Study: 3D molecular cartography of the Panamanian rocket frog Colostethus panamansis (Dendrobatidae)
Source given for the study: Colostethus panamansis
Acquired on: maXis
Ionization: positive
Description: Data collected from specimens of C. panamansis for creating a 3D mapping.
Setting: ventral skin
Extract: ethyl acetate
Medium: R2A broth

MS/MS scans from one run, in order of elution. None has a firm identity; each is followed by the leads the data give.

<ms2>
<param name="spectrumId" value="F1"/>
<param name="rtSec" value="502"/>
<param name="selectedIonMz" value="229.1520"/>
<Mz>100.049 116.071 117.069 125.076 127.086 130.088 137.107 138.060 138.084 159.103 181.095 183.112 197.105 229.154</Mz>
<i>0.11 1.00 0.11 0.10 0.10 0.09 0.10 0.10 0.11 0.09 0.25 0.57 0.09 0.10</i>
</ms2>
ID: Unassigned.

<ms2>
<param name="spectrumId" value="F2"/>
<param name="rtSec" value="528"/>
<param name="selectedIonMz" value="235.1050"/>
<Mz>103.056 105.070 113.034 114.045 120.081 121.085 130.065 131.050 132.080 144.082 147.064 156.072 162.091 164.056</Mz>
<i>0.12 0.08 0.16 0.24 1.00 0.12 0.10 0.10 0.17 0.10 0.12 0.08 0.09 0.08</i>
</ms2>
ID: Tentative composition C12H15N2O3+. This scan alone may not settle the call. Estimated probability 0.60.
Peaks: m/z 162.091 C10H12NO+ (C2H3NO2 lost) | m/z 144.082 C10H10N+ (C2H5NO3 lost) | m/z 132.080 C9H10N+ | m/z 131.050 C9H7O+ | m/z 130.065 C9H8N+ | m/z 120.081 C8H10N+ | m/z 113.034 C4H5N2O2+ | m/z 105.070 C8H9+ | m/z 103.056 C8H7+

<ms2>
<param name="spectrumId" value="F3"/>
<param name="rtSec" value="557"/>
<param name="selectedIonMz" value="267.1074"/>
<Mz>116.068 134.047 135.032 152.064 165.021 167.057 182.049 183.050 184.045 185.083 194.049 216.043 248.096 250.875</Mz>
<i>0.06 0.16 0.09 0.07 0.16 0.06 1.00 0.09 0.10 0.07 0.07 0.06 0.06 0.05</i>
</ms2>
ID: Tentative composition C14H16N2NaO2+. This ion alone may not settle the call.
